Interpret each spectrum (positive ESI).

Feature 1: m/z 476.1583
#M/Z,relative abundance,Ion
161.058,999,C10H9O2+
193.085,401,C11H13O3+
133.063,255,C9H9O+
162.061,112,
105.070,62,C8H9+
194.090,53,
Interpretation: Ion formula probably C20H30NO10S+. Confidence 0.69. Retention time: 99 s.

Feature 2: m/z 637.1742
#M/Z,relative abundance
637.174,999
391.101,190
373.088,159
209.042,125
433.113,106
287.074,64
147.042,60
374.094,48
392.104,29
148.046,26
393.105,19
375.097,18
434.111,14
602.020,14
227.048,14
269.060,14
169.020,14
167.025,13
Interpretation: Ion formula probably C27H34NaO16+. Confidence 0.69. Retention time: 242 s.
Possible structures for C27H34O16 [M+Na]+ (probability): CC(=O)OCC1OC(OC2(COC(C)=O)OC(CO)C(O)C2OC(=O)C=Cc2ccc(O)cc2)C(O)C(O)C1OC(C)=O (0.08); CC(=O)OCC1OC(OC2(CO)OC(CO)C(OC(C)=O)C2OC(=O)C=Cc2ccc(O)cc2)C(O)C(OC(C)=O)C1O (0.06); CC(=O)OCC1OC(OC2(COC(C)=O)OC(CO)C(O)C2OC(=O)C=Cc2ccc(O)cc2)C(O)C(OC(C)=O)C1O (0.05); CC(=O)OC1C(OC2(CO)OC(CO)C(OC(C)=O)C2OC(=O)C=Cc2ccc(O)cc2)OC(CO)C(O)C1OC(C)=O (0.04); CC(=O)OCC1OC(OC2(COC(C)=O)OC(CO)C(OC(C)=O)C2OC(=O)C=Cc2ccc(O)cc2)C(O)C(O)C1O (0.03); none of these (0.74)

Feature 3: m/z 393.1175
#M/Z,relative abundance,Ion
147.043,999,C9H7O2+
169.049,191,C8H9O4+
119.048,127,C8H7O+
148.046,83,
Interpretation: Ion formula probably C19H21O9+. Confidence 0.83. Retention time: 257 s.

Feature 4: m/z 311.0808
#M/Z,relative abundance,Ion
156.075,999,C6H10N3O2+ (piece *Nc1cc(OC)nc(OC)n1)
156.010,386,C6H6NO2S+ (piece *S(=O)(=O)c1ccc(N)cc1)
108.044,337,C6H6NO+
311.081,200,C12H15N4O4S+ precursor
155.068,91,
218.021,83,C6H8N3O4S+ (piece *S(=O)(=O)Nc1cc(OC)nc(OC)n1)
245.102,72,C12H13N4O2+ loss of H2O2S
92.048,69,C6H6N+ (piece *c1ccc(N)cc1)
157.079,67,
173.057,67,
154.060,62,C6H8N3O2+ (piece *Nc1cc(OC)nc(OC)n1)
230.080,40,
141.050,32,
Interpretation: Likely Sulfadimethoxine, COc1cc(NS(=O)(=O)c2ccc(N)cc2)nc(OC)n1 (C12H14N4O4S, [M+H]+). Class: Benzene and substituted derivatives. Confidence 0.79. Retention time: 261 s.
Possible structures for C12H14N4O4S [M+H]+ (probability): Sulfadimethoxine, COc1cc(NS(=O)(=O)c2ccc(N)cc2)nc(OC)n1 (0.79); sulphamoprine, COc1cc(OC)nc(NS(=O)(=O)c2ccc(N)cc2)n1 (0.09); Sulfadoxine, COc1ncnc(NS(=O)(=O)c2ccc(N)cc2)c1OC (0.05); none of these (0.07)

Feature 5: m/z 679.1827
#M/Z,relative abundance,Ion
679.186,999,C29H36NaO17+ precursor
373.090,232,
329.086,156,C14H17O9+
209.040,148,C8H10NaO5+
374.084,44,
147.042,37,
Interpretation: Ion formula probably C29H36NaO17+. Class: Carboxylic acids and derivatives. Confidence 0.70. Retention time: 266 s.
Possible structures for C29H36O17 [M+Na]+ (probability): CC(=O)OCC1OC(CO)(OC2OC(COC(C)=O)C(OC(C)=O)C(OC(C)=O)C2O)C(OC(=O)C=Cc2ccc(O)cc2)C1O (0.22); CC(=O)OCC1OC(OC2(COC(C)=O)OC(COC(=O)C=Cc3ccc(O)cc3)C(O)C2O)C(O)C(OC(C)=O)C1OC(C)=O (0.08); CC(=O)OCC1OC(OC2(COC(C)=O)OC(CO)C(O)C2OC(=O)C=Cc2ccc(O)cc2)C(OC(C)=O)C(OC(C)=O)C1O (0.08); CC(=O)OCC1OC(OC2(COC(C)=O)OC(CO)C(O)C2OC(=O)C=Cc2ccc(O)cc2)C(O)C(OC(C)=O)C1OC(C)=O (0.04); CC(=O)OCC1OC(OC2(CO)OC(COC(=O)C=Cc3ccc(O)cc3)C(OC(C)=O)C2O)C(O)C(OC(C)=O)C1OC(C)=O (0.04); none of these (0.54)

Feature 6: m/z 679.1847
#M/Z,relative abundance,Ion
679.187,999,C29H36NaO17+ precursor
373.089,237,
209.040,192,C8H10NaO5+
329.086,175,C14H17O9+
391.099,68,
147.043,45,C9H7O2+
330.086,33,
374.087,29,
622.032,23,
Interpretation: Likely formula C29H36O17 ([M+Na]+, ion C29H36NaO17+). A better scan would help confirm this. Confidence 0.85. Retention time: 267 s.
Possible structures for C29H36O17 [M+Na]+ (probability): CC(=O)OCC1OC(OC2(COC(C)=O)OC(CO)C(OC(C)=O)C2OC(=O)C=Cc2ccc(O)cc2)C(O)C(OC(C)=O)C1O (in silico) (0.04); CC(=O)OCC1OC(OC2(COC(C)=O)OC(CO)C(O)C2OC(=O)C=Cc2ccc(O)cc2)C(O)C(OC(C)=O)C1OC(C)=O (0.04); CC(=O)OCC1OC(OC2(COC(C)=O)OC(COC(=O)C=Cc3ccc(O)cc3)C(O)C2O)C(O)C(OC(C)=O)C1OC(C)=O (0.04); none of these (0.88)

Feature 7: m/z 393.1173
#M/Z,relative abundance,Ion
147.043,999,C9H7O2+
169.048,292,C8H9O4+
119.047,101,C8H7O+
148.045,64,
127.037,58,C6H7O3+
Interpretation: Ion formula probably C19H21O9+. Confidence 0.83. Retention time: 269 s.

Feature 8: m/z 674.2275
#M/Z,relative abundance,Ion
147.043,999,C9H7O2+
273.075,249,C15H13O5+
433.108,232,C21H21O10+
373.087,223,C19H17O8+
391.100,207,C19H19O9+
209.041,204,C10H9O5+
127.038,176,C6H7O3+
329.084,139,C14H17O9+
148.045,115,
169.047,106,C8H9O4+
351.110,85,C10H23O13+
109.027,80,C6H5O2+
187.058,69,C8H11O5+
229.069,68,C10H13O6+
315.084,64,C17H15O6+
303.040,56,
619.161,53,
348.079,46,
119.049,40,C8H7O+
345.051,40,
285.029,39,
407.062,34,
415.100,33,
449.076,32,
352.112,32,
387.058,30,
269.064,30,
Interpretation: [M+NH4]+ of C29H36O17; a weak lead is CC(=O)OCC1OC(OC2(COC(C)=O)OC(CO)C(O)C2OC(=O)C=Cc2ccc(O)cc2)C(OC(C)=O)C(OC(C)=O)C1O or something close to it. Class: Carboxylic acids and derivatives. Confidence 0.51. Retention time: 274 s.

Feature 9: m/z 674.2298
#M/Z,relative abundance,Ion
147.043,999,C9H7O2+
373.088,132,C19H17O8+
433.111,129,C21H21O10+
127.037,107,C6H7O3+
148.045,78,
391.099,74,C19H19O9+
229.069,63,C10H13O6+
329.083,60,C14H17O9+
209.041,55,C10H9O5+
169.049,53,C8H9O4+
109.028,44,C6H5O2+
187.059,43,C8H11O5+
351.109,37,
273.077,37,
415.099,35,
169.026,33,
303.037,32,
345.045,30,
387.058,30,
Interpretation: [M+NH4]+ of C29H36O17; a weak lead is CC(=O)OCC1OC(OC2(COC(C)=O)OC(CO)C(O)C2OC(=O)C=Cc2ccc(O)cc2)C(OC(C)=O)C(OC(C)=O)C1O or something close to it. Class: Carboxylic acids and derivatives. Confidence 0.51. Retention time: 277 s.

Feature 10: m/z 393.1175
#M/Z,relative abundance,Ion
147.043,999,C9H7O2+
169.048,198,C8H9O4+
119.048,109,C8H7O+
148.046,82,
Interpretation: Ion formula probably C19H21O9+. Confidence 0.83. Retention time: 278 s.

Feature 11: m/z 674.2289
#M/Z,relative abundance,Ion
147.043,999,C9H7O2+
433.109,776,C21H21O10+
209.041,222,C10H9O5+
169.048,175,C8H9O4+
315.086,167,C17H15O6+
415.098,124,
148.047,97,
187.059,97,C8H11O5+
619.162,75,
273.076,70,C15H13O5+
303.036,66,
287.071,62,
127.038,53,C6H7O3+
393.118,49,
345.049,46,
109.027,46,C6H5O2+
449.072,43,C13H21O17+
119.048,35,
229.046,32,
145.050,31,
Interpretation: [M+NH4]+ of C29H36O17; a weak lead is CC(=O)OCC1OC(OC2(COC(C)=O)OC(CO)C(O)C2OC(=O)C=Cc2ccc(O)cc2)C(OC(C)=O)C(OC(C)=O)C1O or something close to it. Class: Carboxylic acids and derivatives. Confidence 0.51. Retention time: 281 s.

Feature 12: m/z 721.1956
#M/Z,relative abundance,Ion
721.196,999,C31H38NaO18+ precursor
209.041,236,C8H10NaO5+
433.110,187,
415.105,81,
147.045,80,
251.052,63,
229.045,57,C11H10NaO4+
329.083,49,
Interpretation: [M+Na]+ of C31H38O18; a weak lead is CC(=O)OCC1OC(OC2(COC(C)=O)OC(COC(C)=O)C(O)C2OC(=O)C=Cc2ccc(O)cc2)C(OC(C)=O)C(OC(C)=O)C1O or something close to it. Confidence 0.51. Retention time: 295 s.
Possible structures for C31H38O18 [M+Na]+ (probability): CC(=O)OCC1OC(OC2(COC(C)=O)OC(COC(C)=O)C(O)C2OC(=O)C=Cc2ccc(O)cc2)C(OC(C)=O)C(OC(C)=O)C1O (0.06); CC(=O)OCC1OC(OC2(CO)OC(COC(C)=O)C(OC(C)=O)C2OC(=O)C=Cc2ccc(O)cc2)C(O)C(OC(C)=O)C1OC(C)=O (0.05); none of these (0.89)

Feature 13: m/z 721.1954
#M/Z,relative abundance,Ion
721.196,999,C31H38NaO18+ precursor
209.040,215,C8H10NaO5+
415.099,132,
433.108,101,
147.042,78,
329.082,58,
169.024,50,C9H6NaO2+
416.102,45,
229.046,37,
210.045,25,
434.113,24,
661.177,21,C31H33O16+ loss of H5NaO2
251.052,18,
311.075,16,
417.110,13,C19H22NaO9+
148.049,12,
169.049,12,C8H9O4+
170.027,11,
330.097,11,
662.181,10,
301.077,8,
315.085,7,
269.058,7,
Interpretation: [M+Na]+ of C31H38O18; a weak lead is CC(=O)OCC1OC(OC2(COC(C)=O)OC(COC(C)=O)C(O)C2OC(=O)C=Cc2ccc(O)cc2)C(OC(C)=O)C(OC(C)=O)C1O or something close to it. Class: Carboxylic acids and derivatives. Confidence 0.51. Retention time: 299 s.
Possible structures for C31H38O18 [M+Na]+ (probability): CC(=O)OCC1OC(OC2(COC(C)=O)OC(COC(C)=O)C(O)C2OC(=O)C=Cc2ccc(O)cc2)C(OC(C)=O)C(OC(C)=O)C1O (0.06); CC(=O)OCC1OC(OC2(CO)OC(COC(C)=O)C(OC(C)=O)C2OC(=O)C=Cc2ccc(O)cc2)C(O)C(OC(C)=O)C1OC(C)=O (0.05); none of these (0.89)

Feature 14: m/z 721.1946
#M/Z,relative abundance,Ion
721.195,999,C31H38NaO18+ precursor
433.110,217,
209.041,96,C8H10NaO5+
415.101,74,
434.115,51,
169.024,36,C9H6NaO2+
147.043,34,C9H7O2+
661.179,30,C31H33O16+ loss of H5NaO2
251.050,29,
329.087,27,C14H17O9+
416.104,20,
210.043,18,
269.064,15,
662.180,13,
169.046,11,C6H10NaO4+
287.071,9,
435.116,9,
355.078,8,
211.046,7,
663.339,7,
311.072,7,
Interpretation: [M+Na]+ of C31H38O18; a weak lead is CC(=O)OCC1OC(OC2(COC(C)=O)OC(COC(C)=O)C(O)C2OC(=O)C=Cc2ccc(O)cc2)C(OC(C)=O)C(OC(C)=O)C1O or something close to it. Class: Carboxylic acids and derivatives. Confidence 0.51. Retention time: 302 s.
Possible structures for C31H38O18 [M+Na]+ (probability): CC(=O)OCC1OC(OC2(COC(C)=O)OC(COC(C)=O)C(O)C2OC(=O)C=Cc2ccc(O)cc2)C(OC(C)=O)C(OC(C)=O)C1O (0.06); CC(=O)OCC1OC(OC2(CO)OC(COC(C)=O)C(OC(C)=O)C2OC(=O)C=Cc2ccc(O)cc2)C(O)C(OC(C)=O)C1OC(C)=O (0.05); none of these (0.89)

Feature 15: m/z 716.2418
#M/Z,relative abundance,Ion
147.043,999,C9H7O2+
433.109,979,C21H21O10+
169.048,352,C8H9O4+
209.041,348,C10H9O5+
415.100,286,C21H19O9+
127.037,190,C6H7O3+
229.069,187,C10H13O6+
329.084,154,C14H17O9+
315.085,147,C17H15O6+
187.060,132,C8H11O5+
273.077,124,
251.049,88,
269.063,87,C12H13O7+
661.180,80,
148.047,76,
139.041,66,
316.081,63,C16H14NO6+
287.073,61,C12H15O8+
393.134,58,
Interpretation: Likely formula C31H38O18 ([M+NH4]+, ion C31H42NO18+). Confidence 0.72. Retention time: 304 s.

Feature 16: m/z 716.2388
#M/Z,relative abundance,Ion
433.112,999,
147.043,699,C9H7O2+
209.042,513,C10H9O5+
415.101,359,
169.046,345,
127.036,240,
229.073,196,
315.083,133,C17H15O6+
393.119,111,
187.058,102,C8H11O5+
273.071,91,C15H13O5+
329.081,83,C21H13O4+
229.047,78,C13H9O4+
661.171,71,
Interpretation: Likely formula C31H38O18 ([M+NH4]+, ion C31H42NO18+). Confidence 0.72. Retention time: 309 s.

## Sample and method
Source given for the study: food metagenome
Instrument: maXis
Method: dilution 1x
Study: GFOP - subsets - Qemistree
